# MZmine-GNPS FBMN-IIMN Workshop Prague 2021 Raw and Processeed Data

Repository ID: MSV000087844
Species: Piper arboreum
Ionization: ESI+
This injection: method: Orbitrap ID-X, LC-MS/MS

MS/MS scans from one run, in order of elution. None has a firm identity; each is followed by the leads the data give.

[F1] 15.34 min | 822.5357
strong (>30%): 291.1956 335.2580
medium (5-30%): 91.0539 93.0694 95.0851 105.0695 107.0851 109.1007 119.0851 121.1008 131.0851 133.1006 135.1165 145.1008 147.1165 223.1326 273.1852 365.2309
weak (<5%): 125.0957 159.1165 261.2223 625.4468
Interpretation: Likely formula C45H72O12 ([M+NH4]+, ion C45H76NO12+).
Peak formulas, by exact mass: 365.2309: C21H33O5+; 335.2580: C21H35O3+; 291.1956: C18H27O3+; 273.1852: C18H25O2+; 223.1326: C13H19O3+; 159.1165: C12H15+; 147.1165: C11H15+; 145.1008: C11H13+; 135.1165: C10H15+; 133.1006: C10H13+; 131.0851: C10H11+; 125.0957: C8H13O+; 121.1008: C9H13+; 119.0851: C9H11+; 109.1007: C8H13+; 107.0851: C8H11+; 105.0695: C8H9+; 95.0851: C7H11+; 93.0694: C7H9+; 91.0539: C7H7+

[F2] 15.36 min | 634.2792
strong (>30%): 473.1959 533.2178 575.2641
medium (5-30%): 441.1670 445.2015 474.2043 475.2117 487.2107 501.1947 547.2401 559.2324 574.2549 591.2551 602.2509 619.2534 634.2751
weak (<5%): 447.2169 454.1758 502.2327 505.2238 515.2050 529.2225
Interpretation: Neutral losses: CH4O to 602.2509, C2H4O2 to 574.2549. No confident formula. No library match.

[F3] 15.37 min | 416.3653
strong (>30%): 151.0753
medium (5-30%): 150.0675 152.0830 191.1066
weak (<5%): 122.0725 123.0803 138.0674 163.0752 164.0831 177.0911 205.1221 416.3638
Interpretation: By mass alone: 151.0753 C9H11O2+. Ranked ion formulas (unconfirmed): C24H51NO2P+ 0.17. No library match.

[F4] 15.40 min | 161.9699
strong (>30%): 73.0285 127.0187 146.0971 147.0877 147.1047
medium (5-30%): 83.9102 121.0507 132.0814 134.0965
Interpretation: No confident formula. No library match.

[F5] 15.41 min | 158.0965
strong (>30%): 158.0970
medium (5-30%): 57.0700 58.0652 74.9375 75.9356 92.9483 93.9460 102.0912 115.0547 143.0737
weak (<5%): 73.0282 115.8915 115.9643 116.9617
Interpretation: Best ion formula, uncertain: C11H12N+. Possibly formed in the source.

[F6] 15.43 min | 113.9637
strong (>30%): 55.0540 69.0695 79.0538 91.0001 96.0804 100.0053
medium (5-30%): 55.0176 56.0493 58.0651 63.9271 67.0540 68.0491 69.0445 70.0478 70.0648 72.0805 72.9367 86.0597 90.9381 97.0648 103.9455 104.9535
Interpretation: No confident formula. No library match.

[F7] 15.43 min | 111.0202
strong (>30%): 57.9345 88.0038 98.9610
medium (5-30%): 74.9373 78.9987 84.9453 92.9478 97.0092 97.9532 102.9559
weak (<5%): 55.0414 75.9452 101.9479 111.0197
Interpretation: Reads as inorganic or metal-containing ion.

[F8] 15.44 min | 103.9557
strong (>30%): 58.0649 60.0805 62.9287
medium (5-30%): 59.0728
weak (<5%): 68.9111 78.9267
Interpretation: No confident formula. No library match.

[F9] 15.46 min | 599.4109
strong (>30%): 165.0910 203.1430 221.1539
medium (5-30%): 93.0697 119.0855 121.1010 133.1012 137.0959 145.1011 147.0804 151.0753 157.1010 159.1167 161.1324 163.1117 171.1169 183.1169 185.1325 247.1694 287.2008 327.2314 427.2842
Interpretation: Best ion formula, uncertain: C40H55O4+.
Peak formulas, by exact mass: 427.2842: C27H39O4+ (loss of C13H16); 327.2314: C22H31O2+; 287.2008: C19H27O2+; 247.1694: C16H23O2+; 221.1539: C14H21O2+; 203.1430: C14H19O+; 185.1325: C14H17+; 183.1169: C14H15+; 171.1169: C13H15+; 165.0910: C10H13O2+; 163.1117: C11H15O+; 161.1324: C12H17+; 159.1167: C12H15+; 157.1010: C12H13+; 151.0753: C9H11O2+; 147.0804: C10H11O+; 145.1011: C11H13+; 137.0959: C9H13O+; 133.1012: C10H13+; 121.1010: C9H13+; 119.0855: C9H11+; 93.0697: C7H9+

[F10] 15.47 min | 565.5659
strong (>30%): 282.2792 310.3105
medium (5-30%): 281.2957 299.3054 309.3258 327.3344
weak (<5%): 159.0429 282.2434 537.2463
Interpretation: Likely N-[2-(hexadecanoylamino)ethyl]octadecanamide, CCCCCCCCCCCCCCCCCC(=O)NCCNC(=O)CCCCCCCCCCCCCCC or a close isomer (C36H72N2O2, [M+H]+).
Peak formulas, by exact mass: 327.3344: C20H43N2O+; 310.3105: C20H40NO+; 309.3258: C20H41N2+; 299.3054: C18H39N2O+; 282.2792: C18H36NO+
Candidates for C36H72N2O2 [M+H]+, with the chance of each: 0.73 N-[2-(hexadecanoylamino)ethyl]octadecanamide, CCCCCCCCCCCCCCCCCC(=O)NCCNC(=O)CCCCCCCCCCCCCCC; 0.27 not listed

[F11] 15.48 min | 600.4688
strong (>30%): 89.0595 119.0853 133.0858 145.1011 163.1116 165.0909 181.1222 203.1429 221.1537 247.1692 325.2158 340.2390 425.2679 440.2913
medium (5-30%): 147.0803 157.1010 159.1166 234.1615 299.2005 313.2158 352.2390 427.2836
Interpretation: Likely Polidocanol, CCCCCCCCCCCCOCCOCCOCCOCCOCCOCCOCCOCCOCCO or a close isomer (C30H62O10, [M+NH4]+).
Peak formulas, by exact mass: 325.2158: C22H29O2+; 313.2158: C21H29O2+; 299.2005: C20H27O2+; 247.1692: C16H23O2+; 234.1615: C15H22O2+•; 221.1537: C14H21O2+; 203.1429: C14H19O+; 181.1222: C11H17O2+; 165.0909: C10H13O2+; 163.1116: C11H15O+; 159.1166: C12H15+; 157.1010: C12H13+; 147.0803: C10H11O+; 145.1011: C11H13+; 133.0858: C6H13O3+; 119.0853: C9H11+; 89.0595: C4H9O2+
Candidates for C30H62O10 [M+NH4]+, with the chance of each: 0.38 Polidocanol, CCCCCCCCCCCCOCCOCCOCCOCCOCCOCCOCCOCCOCCO; 0.62 not listed

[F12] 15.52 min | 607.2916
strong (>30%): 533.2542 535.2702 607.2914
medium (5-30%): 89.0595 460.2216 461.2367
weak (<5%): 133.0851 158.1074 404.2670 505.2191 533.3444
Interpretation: Best ion formula, uncertain: C36H39N4O5+.
Peak formulas, by exact mass: 607.2914: precursor; 460.2216: C27H30N3O4+ (loss of C9H9NO); 404.2670: C26H34N3O+
Candidates for C36H38N4O5 [M+H]+, with the chance of each: 0.25 C=Cc1c(C)c2cc3[nH]c(c(C)c3C=C)c(=O)c3nc(cc4[nH]c(cc1[nH]2)c(C)c4CCC(=O)OC)C(CCC(=O)OC)=C3C; 0.75 not listed

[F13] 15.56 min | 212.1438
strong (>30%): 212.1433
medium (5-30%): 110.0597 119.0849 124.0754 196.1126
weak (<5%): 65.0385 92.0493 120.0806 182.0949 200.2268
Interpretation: Best ion formula, uncertain: C15H18N+.

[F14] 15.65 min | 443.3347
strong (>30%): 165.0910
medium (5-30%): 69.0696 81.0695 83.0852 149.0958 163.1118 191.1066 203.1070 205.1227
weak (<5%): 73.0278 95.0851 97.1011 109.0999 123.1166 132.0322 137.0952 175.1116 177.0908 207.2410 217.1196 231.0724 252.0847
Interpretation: By mass alone: 165.0910 C10H13O2+, 163.1118 C11H15O+, 149.0958 C10H13O+, 83.0852 C6H11+, 81.0695 C6H9+, 69.0696 C5H9+. No confident formula. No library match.

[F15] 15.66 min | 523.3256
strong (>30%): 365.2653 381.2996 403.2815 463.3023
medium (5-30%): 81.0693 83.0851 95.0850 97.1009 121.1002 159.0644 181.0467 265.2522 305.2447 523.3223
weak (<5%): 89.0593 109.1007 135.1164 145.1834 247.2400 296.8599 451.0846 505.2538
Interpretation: Likely formula C27H48O8 ([M+Na]+, ion C27H48NaO8+).
Peak formulas, by exact mass: 523.3223: precursor; 463.3023: C25H44NaO6+ (loss of C2H4O2); 381.2996: C23H41O4+ (loss of C4H7NaO4); 365.2653: C20H38NaO4+ (loss of C7H10O4); 305.2447: C18H34NaO2+; 265.2522: C18H33O+; 181.0467: C7H10NaO4+; 159.0644: C7H11O4+; 121.1002: C9H13+; 109.1007: C8H13+; 97.1009: C7H13+; 95.0850: C7H11+; 83.0851: C6H11+; 81.0693: C6H9+
Candidates for C27H48O8 [M+Na]+, with the chance of each: 0.30 2,3-diacetyloxypropyl 12-acetyloxyoctadecanoate, CCCCCCC(CCCCCCCCCCC(=O)OCC(COC(C)=O)OC(C)=O)OC(C)=O; 0.13 1,3-diacetyloxypropan-2-yl 12-acetyloxyoctadecanoate, CCCCCCC(CCCCCCCCCCC(=O)OC(COC(C)=O)COC(C)=O)OC(C)=O; 0.10 CCCCCCCC(CCCCCCCCCC(=O)OCC(COC(C)=O)OC(C)=O)OC(C)=O; 0.05 2,3-diacetyloxypropyl 10-acetyloxyoctadecanoate, CCCCCCCCC(CCCCCCCCC(=O)OCC(COC(C)=O)OC(C)=O)OC(C)=O; 0.04 2,3-diacetyloxypropyl 3-acetyloxyoctadecanoate, CCCCCCCCCCCCCCCC(CC(=O)OCC(COC(C)=O)OC(C)=O)OC(C)=O; 0.38 not listed

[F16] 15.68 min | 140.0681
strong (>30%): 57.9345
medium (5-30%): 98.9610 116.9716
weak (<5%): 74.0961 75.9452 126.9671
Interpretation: Reads as inorganic or metal-containing ion.

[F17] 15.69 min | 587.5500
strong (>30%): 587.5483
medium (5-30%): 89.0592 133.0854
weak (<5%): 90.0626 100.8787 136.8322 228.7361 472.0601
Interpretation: Best ion formula, uncertain: C36H72N2NaO2+. This ion alone may not settle the call.

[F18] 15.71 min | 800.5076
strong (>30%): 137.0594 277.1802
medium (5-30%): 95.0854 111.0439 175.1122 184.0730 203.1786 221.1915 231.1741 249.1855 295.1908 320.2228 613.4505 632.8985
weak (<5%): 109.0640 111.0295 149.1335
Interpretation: By mass alone: 111.0439 C6H7O2+, 95.0854 C7H11+. No confident formula. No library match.

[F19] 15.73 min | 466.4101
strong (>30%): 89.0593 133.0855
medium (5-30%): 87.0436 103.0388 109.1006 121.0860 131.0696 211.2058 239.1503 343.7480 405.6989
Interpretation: By mass alone: 133.0855 C6H13O3+, 131.0696 C6H11O3+, 121.0860 C5H13O3+, 109.1006 C8H13+, 103.0388 C4H7O3+, 89.0593 C4H9O2+, 87.0436 C4H7O2+. No confident formula. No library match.

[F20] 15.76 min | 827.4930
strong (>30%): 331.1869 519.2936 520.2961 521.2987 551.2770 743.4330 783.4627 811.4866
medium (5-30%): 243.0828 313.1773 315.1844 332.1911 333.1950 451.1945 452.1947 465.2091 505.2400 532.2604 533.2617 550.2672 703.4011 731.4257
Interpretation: No confident formula. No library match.

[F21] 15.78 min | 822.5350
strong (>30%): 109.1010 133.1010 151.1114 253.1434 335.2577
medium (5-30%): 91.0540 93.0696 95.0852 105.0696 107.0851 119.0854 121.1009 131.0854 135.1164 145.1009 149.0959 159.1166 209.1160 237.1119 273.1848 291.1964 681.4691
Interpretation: By mass alone: 159.1166 C12H15+, 151.1114 C10H15O+, 149.0959 C10H13O+, 145.1009 C11H13+, 135.1164 C10H15+, 133.1010 C10H13+, 131.0854 C10H11+, 121.1009 C9H13+, 119.0854 C9H11+, 109.1010 C8H13+, 107.0851 C8H11+, 105.0696 C8H9+, 95.0852 C7H11+, 93.0696 C7H9+, 91.0540 C7H7+. No confident formula. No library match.

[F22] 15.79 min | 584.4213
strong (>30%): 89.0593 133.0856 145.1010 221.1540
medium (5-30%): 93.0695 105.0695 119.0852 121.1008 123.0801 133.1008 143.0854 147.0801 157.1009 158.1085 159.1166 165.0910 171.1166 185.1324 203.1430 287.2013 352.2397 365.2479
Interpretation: By mass alone: 171.1166 C13H15+, 165.0910 C10H13O2+, 159.1166 C12H15+, 157.1009 C12H13+, 145.1010 C11H13+, 143.0854 C11H11+, 133.1008 C10H13+, 133.0856 C6H13O3+, 123.0801 C8H11O+, 121.1008 C9H13+, 119.0852 C9H11+, 105.0695 C8H9+, 93.0695 C7H9+, 89.0593 C4H9O2+. No confident formula. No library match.
